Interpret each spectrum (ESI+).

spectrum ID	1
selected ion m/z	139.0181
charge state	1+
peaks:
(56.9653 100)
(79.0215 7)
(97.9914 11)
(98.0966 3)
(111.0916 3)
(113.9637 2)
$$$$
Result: Probably not a sample metabolite as such: calcium adduct ion, CaC4H7N2O+. Estimated probability 0.92. RT 589 s.

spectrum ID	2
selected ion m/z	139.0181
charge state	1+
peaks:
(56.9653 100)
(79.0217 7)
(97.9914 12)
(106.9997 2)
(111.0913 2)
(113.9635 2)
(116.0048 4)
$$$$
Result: Probably not a sample metabolite as such: calcium adduct ion, CaC4H7N2O+. Estimated probability 0.92. RT 542 s.

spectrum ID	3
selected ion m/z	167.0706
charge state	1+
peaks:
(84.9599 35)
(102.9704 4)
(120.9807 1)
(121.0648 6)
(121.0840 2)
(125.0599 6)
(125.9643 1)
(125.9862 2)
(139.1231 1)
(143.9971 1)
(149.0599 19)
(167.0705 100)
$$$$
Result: Ion formula C9H11O3+; adduct and structure open. RT 460 s.

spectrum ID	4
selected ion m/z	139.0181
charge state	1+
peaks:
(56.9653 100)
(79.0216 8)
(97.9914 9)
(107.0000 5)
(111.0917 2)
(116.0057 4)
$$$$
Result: Probably not a sample metabolite as such: calcium adduct ion, CaC4H7N2O+. Estimated probability 0.92. RT 607 s.

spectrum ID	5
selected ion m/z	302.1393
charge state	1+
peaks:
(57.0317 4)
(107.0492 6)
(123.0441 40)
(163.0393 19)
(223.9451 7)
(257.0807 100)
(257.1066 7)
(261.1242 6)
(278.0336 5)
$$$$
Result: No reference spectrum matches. Tentative formulas, best first: C17H20NO4+, score 0.88. The first would be C17H19NO4 as [M+H]+. If C17H20NO4+: fragment formulas: 257.0807 C15H13O4+, 163.0393 C9H7O3+, 123.0441 C7H7O2+, 107.0492 C7H7O+. Mass differences fit C2H7N to 257.0807. RT 401 s.

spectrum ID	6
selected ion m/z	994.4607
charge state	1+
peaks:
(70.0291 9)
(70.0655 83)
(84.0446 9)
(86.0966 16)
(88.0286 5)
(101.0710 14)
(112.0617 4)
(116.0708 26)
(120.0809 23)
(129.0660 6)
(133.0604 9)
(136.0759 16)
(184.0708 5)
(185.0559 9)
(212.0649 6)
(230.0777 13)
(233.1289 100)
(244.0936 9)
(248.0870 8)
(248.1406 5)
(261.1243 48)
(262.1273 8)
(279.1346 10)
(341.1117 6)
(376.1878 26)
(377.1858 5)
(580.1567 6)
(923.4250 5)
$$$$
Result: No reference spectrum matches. Formula: undetermined. Small ions: 136.0759 C8H10NO+, 129.0660 C5H9N2O2+, 120.0809 C8H10N+, 116.0708 C5H10NO2+, 101.0710 C4H9N2O+, 86.0966 C5H12N+, 84.0446 C4H6NO+, 70.0655 C4H8N+, 70.0291 C3H4NO+. Commonly read as 136.0759 (tyrosine immonium), 120.0809 (phenylalanine immonium), 70.0655 (proline immonium), though other structures fit. RT 370 s.

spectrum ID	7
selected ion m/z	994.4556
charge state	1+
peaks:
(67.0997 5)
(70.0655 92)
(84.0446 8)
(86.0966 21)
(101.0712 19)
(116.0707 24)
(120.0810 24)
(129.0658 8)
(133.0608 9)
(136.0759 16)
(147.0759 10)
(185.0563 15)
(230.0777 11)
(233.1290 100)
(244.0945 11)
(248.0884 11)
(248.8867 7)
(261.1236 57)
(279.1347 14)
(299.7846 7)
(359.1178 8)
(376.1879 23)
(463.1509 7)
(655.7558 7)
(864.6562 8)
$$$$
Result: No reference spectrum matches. Formula: undetermined. Small ions: 136.0759 C8H10NO+, 129.0658 C5H9N2O2+, 120.0810 C8H10N+, 116.0707 C5H10NO2+, 101.0712 C4H9N2O+, 86.0966 C5H12N+, 84.0446 C4H6NO+, 70.0655 C4H8N+. Commonly read as 136.0759 (tyrosine immonium), 120.0810 (phenylalanine immonium), 86.0966 (leucine or isoleucine immonium), though other structures fit. RT 373 s.

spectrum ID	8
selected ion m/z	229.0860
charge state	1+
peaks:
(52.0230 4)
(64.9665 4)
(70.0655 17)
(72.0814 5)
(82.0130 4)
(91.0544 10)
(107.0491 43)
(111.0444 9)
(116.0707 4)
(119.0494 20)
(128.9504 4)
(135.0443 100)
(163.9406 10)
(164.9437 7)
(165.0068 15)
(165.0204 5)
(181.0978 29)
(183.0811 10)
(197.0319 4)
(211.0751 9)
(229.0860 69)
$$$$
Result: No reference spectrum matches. Formula: undetermined. Small ions: 111.0444 C6H7O2+, 107.0491 C7H7O+, 91.0544 C7H7+, 70.0655 C4H8N+. Commonly read as 70.0655 (proline immonium), though other structures fit. RT 406 s.

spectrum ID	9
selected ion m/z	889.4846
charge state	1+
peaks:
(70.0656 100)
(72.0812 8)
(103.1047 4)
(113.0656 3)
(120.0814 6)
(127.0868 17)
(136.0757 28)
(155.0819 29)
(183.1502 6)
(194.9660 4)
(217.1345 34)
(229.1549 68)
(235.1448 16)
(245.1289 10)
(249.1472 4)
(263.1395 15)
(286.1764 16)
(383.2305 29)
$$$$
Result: Tentatively CCC(C)C(NC(=O)C1CCCN1C(=O)CNC(=O)C1CCCN1C(=O)C(Cc1ccccc1)NC(=O)C1CCCN1C(=O)C(Cc1ccc(O)cc1)NC(=O)C(N)C(C)C)C(=O)O or a related isomer (C46H64N8O10, [M+H]+). Class: Carboxylic acids and derivatives. Estimated probability 0.52. RT 369 s.
Peak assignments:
70.0656 C4H8N+
72.0812 C4H10N+
120.0814 C8H10N+
127.0868 C6H11N2O+
136.0757 C8H10NO+
155.0819 C7H11N2O2+
183.1502 C10H19N2O+
217.1345 C13H17N2O+
229.1549 C11H21N2O3+
235.1448 C13H19N2O2+
245.1289 C14H17N2O2+
263.1395 C14H19N2O3+
286.1764 C13H24N3O4+
Ranked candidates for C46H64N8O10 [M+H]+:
CCC(C)C(NC(=O)C1CCCN1C(=O)CNC(=O)C1CCCN1C(=O)C(Cc1ccccc1)NC(=O)C1CCCN1C(=O)C(Cc1ccc(O)cc1)NC(=O)C(N)C(C)C)C(=O)O, p=0.23
CCC(C)C(NC(=O)C1CCCN1C(=O)CNC(=O)C1CCCN1C(=O)C(Cc1ccccc1)NC(=O)C1CCCN1C(=O)C(NC(=O)C(N)Cc1ccc(O)cc1)C(C)C)C(=O)O (in silico), p=0.03
not listed, p=0.74

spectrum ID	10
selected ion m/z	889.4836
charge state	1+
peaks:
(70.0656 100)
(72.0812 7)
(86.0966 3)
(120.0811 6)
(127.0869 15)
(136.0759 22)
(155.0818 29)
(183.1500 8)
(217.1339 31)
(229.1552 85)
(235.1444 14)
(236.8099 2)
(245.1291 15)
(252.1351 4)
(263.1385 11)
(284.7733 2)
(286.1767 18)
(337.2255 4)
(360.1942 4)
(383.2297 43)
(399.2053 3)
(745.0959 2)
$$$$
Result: Tentatively CCC(C)C(NC(=O)C1CCCN1C(=O)CNC(=O)C1CCCN1C(=O)C(Cc1ccccc1)NC(=O)C1CCCN1C(=O)C(Cc1ccc(O)cc1)NC(=O)C(N)C(C)C)C(=O)O or a related isomer (C46H64N8O10, [M+H]+). Class: Carboxylic acids and derivatives. Estimated probability 0.52. RT 379 s.
Peak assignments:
70.0656 C4H8N+
72.0812 C4H10N+
120.0811 C8H10N+
127.0869 C6H11N2O+
136.0759 C8H10NO+
155.0818 C7H11N2O2+
183.1500 C10H19N2O+
217.1339 C13H17N2O+
229.1552 C11H21N2O3+
235.1444 C13H19N2O2+
245.1291 C14H17N2O2+
263.1385 C14H19N2O3+
286.1767 C13H24N3O4+
Ranked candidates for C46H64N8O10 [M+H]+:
CCC(C)C(NC(=O)C1CCCN1C(=O)CNC(=O)C1CCCN1C(=O)C(Cc1ccccc1)NC(=O)C1CCCN1C(=O)C(Cc1ccc(O)cc1)NC(=O)C(N)C(C)C)C(=O)O, p=0.23
CCC(C)C(NC(=O)C1CCCN1C(=O)CNC(=O)C1CCCN1C(=O)C(Cc1ccccc1)NC(=O)C1CCCN1C(=O)C(NC(=O)C(N)Cc1ccc(O)cc1)C(C)C)C(=O)O (in silico), p=0.03
not listed, p=0.74

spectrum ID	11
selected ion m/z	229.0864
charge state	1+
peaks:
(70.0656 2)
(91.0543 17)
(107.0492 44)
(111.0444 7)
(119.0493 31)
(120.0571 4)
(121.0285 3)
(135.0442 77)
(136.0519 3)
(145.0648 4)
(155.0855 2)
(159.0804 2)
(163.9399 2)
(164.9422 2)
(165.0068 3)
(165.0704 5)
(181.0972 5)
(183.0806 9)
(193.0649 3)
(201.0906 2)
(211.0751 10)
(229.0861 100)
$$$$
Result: Likely O=C1C=C(C=Cc2ccc(O)cc2)C=C(O)C1 (C14H12O3, [M+H]+). Class: Stilbenes. Estimated probability 0.75. RT 396 s.
Peak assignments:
91.0543 C7H7+ benzyl/tropylium
107.0492 C7H7O+
111.0444 C6H7O2+ (*C1=CC(=O)CC(O)=C1)
119.0493 C8H7O+ (*C=Cc1ccc(O)cc1)
135.0442 C8H7O2+ (*C=CC1=CC(=O)CC(O)=C1)
145.0648 C10H9O+
165.0704 C13H9+
183.0806 C13H11O+
193.0649 C14H9O+
211.0751 C14H11O2+
229.0861 C14H13O3+ precursor
Ranked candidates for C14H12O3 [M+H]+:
O=C1C=C(C=Cc2ccc(O)cc2)C=C(O)C1, p=0.75
not listed, p=0.25

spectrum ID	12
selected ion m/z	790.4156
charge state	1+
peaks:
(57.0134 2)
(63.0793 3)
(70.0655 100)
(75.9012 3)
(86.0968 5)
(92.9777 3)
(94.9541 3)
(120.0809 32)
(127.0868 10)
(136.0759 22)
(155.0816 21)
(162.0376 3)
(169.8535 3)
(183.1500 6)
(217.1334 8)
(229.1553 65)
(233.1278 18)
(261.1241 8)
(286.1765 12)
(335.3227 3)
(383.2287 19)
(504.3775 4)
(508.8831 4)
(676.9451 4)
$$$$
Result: Tentatively CCC(C)C(NC(=O)C1CCCN1C(=O)CNC(=O)C1CCCN1C(=O)C(Cc1ccccc1)NC(=O)C1CCCN1C(=O)C(N)Cc1ccc(O)cc1)C(=O)O or a related isomer (C41H55N7O9, [M+H]+). Estimated probability 0.69. RT 360 s.
Peak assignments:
70.0655 C4H8N+
86.0968 C5H12N+
120.0809 C8H10N+
127.0868 C6H11N2O+
136.0759 C8H10NO+
155.0816 C7H11N2O2+
183.1500 C10H19N2O+
217.1334 C13H17N2O+
229.1553 C11H21N2O3+
233.1278 C13H17N2O2+
261.1241 C14H17N2O3+
286.1765 C13H24N3O4+
Ranked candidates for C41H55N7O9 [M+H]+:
CCC(C)C(NC(=O)C1CCCN1C(=O)CNC(=O)C1CCCN1C(=O)C(Cc1ccccc1)NC(=O)C1CCCN1C(=O)C(N)Cc1ccc(O)cc1)C(=O)O, p=0.69
CC(C)CC(NC(=O)C1CCCN1C(=O)CNC(=O)C1CCCN1C(=O)C(Cc1ccccc1)NC(=O)C1CCCN1C(=O)C(N)Cc1ccc(O)cc1)C(=O)O (in silico), p=0.03
not listed, p=0.28

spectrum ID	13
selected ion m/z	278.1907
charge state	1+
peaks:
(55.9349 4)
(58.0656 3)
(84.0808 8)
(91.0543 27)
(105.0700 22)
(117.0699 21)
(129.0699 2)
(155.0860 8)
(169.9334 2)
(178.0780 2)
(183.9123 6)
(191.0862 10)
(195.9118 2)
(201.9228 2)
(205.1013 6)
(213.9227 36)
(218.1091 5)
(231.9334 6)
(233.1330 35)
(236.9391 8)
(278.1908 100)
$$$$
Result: Ion formula C20H24N+; adduct and structure open. Class: Dibenzocycloheptenes. Estimated probability 1.00. RT 445 s.
Peak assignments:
58.0656 C3H8N+
84.0808 C5H10N+
91.0543 C7H7+
105.0700 C8H9+
117.0699 C9H9+
129.0699 C10H9+
155.0860 C12H11+
191.0862 C15H11+
205.1013 C16H13+
218.1091 C17H14+•
233.1330 C18H17+
278.1908 C20H24N+ precursor

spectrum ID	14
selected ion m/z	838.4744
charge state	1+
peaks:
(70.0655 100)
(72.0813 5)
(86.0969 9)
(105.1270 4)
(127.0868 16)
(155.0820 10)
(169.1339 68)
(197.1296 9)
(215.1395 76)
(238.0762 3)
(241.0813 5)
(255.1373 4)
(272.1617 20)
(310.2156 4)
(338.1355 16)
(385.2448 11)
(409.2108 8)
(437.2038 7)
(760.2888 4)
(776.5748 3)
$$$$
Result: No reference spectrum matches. Formula: undetermined. Small ions: 169.1339 C9H17N2O+, 155.0820 C7H11N2O2+, 127.0868 C6H11N2O+, 86.0969 C5H12N+, 70.0655 C4H8N+. Commonly read as 70.0655 (proline immonium), though other structures fit. RT 365 s.

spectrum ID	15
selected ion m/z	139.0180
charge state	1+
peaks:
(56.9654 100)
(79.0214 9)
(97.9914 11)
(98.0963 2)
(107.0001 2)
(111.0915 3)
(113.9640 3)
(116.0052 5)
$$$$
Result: Probably not a sample metabolite as such: calcium adduct ion, CaC4H7N2O+. Estimated probability 0.92. RT 531 s.

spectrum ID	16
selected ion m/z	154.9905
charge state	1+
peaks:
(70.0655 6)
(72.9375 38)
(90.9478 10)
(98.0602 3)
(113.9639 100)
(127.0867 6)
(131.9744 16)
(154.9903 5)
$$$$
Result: Likely inorganic or metal-containing ion. Estimated probability 0.80. RT 659 s.

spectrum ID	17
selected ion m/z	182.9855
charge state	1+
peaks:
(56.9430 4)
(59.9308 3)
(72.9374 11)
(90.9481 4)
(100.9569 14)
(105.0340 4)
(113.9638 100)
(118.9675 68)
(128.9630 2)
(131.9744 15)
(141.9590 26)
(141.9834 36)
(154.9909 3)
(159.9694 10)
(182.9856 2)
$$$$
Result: Probably not a sample metabolite as such: iron adduct ion, FeC5H7N2O2+. Estimated probability 0.93. RT 655 s.

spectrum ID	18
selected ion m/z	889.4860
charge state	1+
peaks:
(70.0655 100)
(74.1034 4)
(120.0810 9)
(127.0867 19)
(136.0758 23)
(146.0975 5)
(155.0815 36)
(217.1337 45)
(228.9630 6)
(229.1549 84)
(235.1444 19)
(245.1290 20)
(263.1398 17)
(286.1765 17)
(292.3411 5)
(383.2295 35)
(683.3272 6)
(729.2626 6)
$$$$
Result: Tentatively CCC(C)C(NC(=O)C1CCCN1C(=O)CNC(=O)C1CCCN1C(=O)C(Cc1ccccc1)NC(=O)C1CCCN1C(=O)C(Cc1ccc(O)cc1)NC(=O)C(N)C(C)C)C(=O)O or a related isomer (C46H64N8O10, [M+H]+). Estimated probability 0.52. RT 381 s.
Peak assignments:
70.0655 C4H8N+
120.0810 C8H10N+
127.0867 C6H11N2O+
136.0758 C8H10NO+
146.0975 C10H12N+
155.0815 C7H11N2O2+
217.1337 C13H17N2O+
229.1549 C11H21N2O3+
235.1444 C13H19N2O2+
245.1290 C14H17N2O2+
263.1398 C14H19N2O3+
286.1765 C13H24N3O4+
Ranked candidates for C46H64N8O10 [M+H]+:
CCC(C)C(NC(=O)C1CCCN1C(=O)CNC(=O)C1CCCN1C(=O)C(Cc1ccccc1)NC(=O)C1CCCN1C(=O)C(Cc1ccc(O)cc1)NC(=O)C(N)C(C)C)C(=O)O, p=0.23
CCC(C)C(NC(=O)C1CCCN1C(=O)CNC(=O)C1CCCN1C(=O)C(Cc1ccccc1)NC(=O)C1CCCN1C(=O)C(NC(=O)C(N)Cc1ccc(O)cc1)C(C)C)C(=O)O (in silico), p=0.03
not listed, p=0.74

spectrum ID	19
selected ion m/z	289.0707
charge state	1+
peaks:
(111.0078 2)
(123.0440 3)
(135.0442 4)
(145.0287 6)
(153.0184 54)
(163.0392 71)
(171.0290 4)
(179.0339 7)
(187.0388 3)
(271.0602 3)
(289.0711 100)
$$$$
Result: [M+H]+ of C15H12O6; probably Eriodictyol, O=C1CC(c2ccc(O)c(O)c2)Oc2cc(O)cc(O)c21 or a near isomer. Class: Linear 1,3-diarylpropanoids. Estimated probability 0.89. RT 417 s.
Peak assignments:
135.0442 C8H7O2+
145.0287 C9H5O2+
153.0184 C7H5O4+
163.0392 C9H7O3+
171.0290 C7H7O5+
179.0339 C9H7O4+
187.0388 C11H7O3+
289.0711 C15H13O6+ precursor
Ranked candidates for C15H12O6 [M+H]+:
Eriodictyol, O=C1CC(c2ccc(O)c(O)c2)Oc2cc(O)cc(O)c21, p=0.47
2',3,4,4',6'-pentahydroxychalcone, O=C(C=Cc1ccc(O)c(O)c1)c1c(O)cc(O)cc1O, p=0.22
not listed, p=0.31

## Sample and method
Mass spectrometer: Q Exactive
Preparation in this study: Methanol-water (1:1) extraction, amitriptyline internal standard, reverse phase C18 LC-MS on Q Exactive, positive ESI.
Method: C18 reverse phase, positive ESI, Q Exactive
Setting: anaerobic
Run type: medium control
Treatment: reference chemical mix
Time: 0 h
Extract: methanol-water (1:1)
Medium: diluted BHI
Title: Bacteroides thetaiotaomicron
MassIVE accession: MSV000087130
